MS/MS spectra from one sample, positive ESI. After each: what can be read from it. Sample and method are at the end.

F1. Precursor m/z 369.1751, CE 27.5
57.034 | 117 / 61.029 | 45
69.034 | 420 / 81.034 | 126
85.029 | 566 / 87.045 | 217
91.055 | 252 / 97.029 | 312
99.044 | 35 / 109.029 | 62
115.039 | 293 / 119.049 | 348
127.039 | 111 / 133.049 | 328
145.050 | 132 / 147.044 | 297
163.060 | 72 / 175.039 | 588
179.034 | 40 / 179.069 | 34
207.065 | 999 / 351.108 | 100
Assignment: Likely formula C15H28O10 ([M+H]+, ion C15H29O10+). Confidence 0.93.
Peak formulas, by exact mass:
m/z 179.034 C9H7O4+ loss of C6H22O6
m/z 175.039 C10H7O3+ loss of C5H22O7
m/z 163.060 C6H11O5+
m/z 147.044 C9H7O2+
m/z 145.050 C6H9O4+
m/z 133.049 C5H9O4+
m/z 127.039 C6H7O3+
m/z 119.049 C8H7O+
m/z 115.039 C5H7O3+
m/z 109.029 C6H5O2+
m/z 97.029 C5H5O2+
m/z 91.055 C7H7+
m/z 87.045 C4H7O2+
m/z 85.029 C4H5O2+
m/z 81.034 C5H5O+
m/z 69.034 C4H5O+
m/z 61.029 C2H5O2+
m/z 57.034 C3H5O+

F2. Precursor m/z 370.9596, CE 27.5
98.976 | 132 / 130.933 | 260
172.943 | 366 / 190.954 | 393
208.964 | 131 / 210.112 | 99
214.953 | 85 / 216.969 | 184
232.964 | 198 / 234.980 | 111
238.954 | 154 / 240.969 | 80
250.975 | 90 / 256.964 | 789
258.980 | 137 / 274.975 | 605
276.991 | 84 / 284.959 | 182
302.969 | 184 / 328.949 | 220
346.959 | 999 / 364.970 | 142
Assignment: Reads as inorganic or metal-containing ion. Confidence 0.65.

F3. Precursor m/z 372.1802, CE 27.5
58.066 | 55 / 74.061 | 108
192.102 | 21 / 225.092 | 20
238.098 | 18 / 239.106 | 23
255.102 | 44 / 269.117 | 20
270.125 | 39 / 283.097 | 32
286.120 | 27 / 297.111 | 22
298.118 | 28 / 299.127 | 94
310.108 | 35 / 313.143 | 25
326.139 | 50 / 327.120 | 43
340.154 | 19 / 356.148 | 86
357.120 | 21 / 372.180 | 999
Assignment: Likely formula C21H25NO5 ([M+H]+, ion C21H26NO5+). Confidence 0.81.
Peak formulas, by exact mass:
m/z 372.180 precursor
m/z 356.148 C20H22NO5+ loss of CH4
m/z 340.154 C20H22NO4+ loss of CH4O
m/z 326.139 C19H20NO4+ loss of C2H6O
m/z 313.143 C19H21O4+ loss of C2H5NO
m/z 310.108 C18H16NO4+ loss of C3H10O
m/z 286.120 C17H18O4+•
m/z 283.097 C17H15O4+ loss of C4H11NO
m/z 270.125 C17H18O3+•
m/z 269.117 C17H17O3+ loss of C4H9NO2
m/z 255.102 C16H15O3+ loss of C5H11NO2
m/z 239.106 C16H15O2+ loss of C5H11NO3
m/z 238.098 C16H14O2+•
m/z 225.092 C15H13O2+ loss of C6H13NO3
m/z 192.102 C11H14NO2+ loss of C10H12O3
m/z 74.061 C3H8NO+
m/z 58.066 C3H8N+

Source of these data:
Species named by the depositors: Aconitum carmichaelii
Mass spectrometer: Q Exactive
Data set: Reference metabolome of Aconitum carmichaelii, several tissues, redundant spectra removed
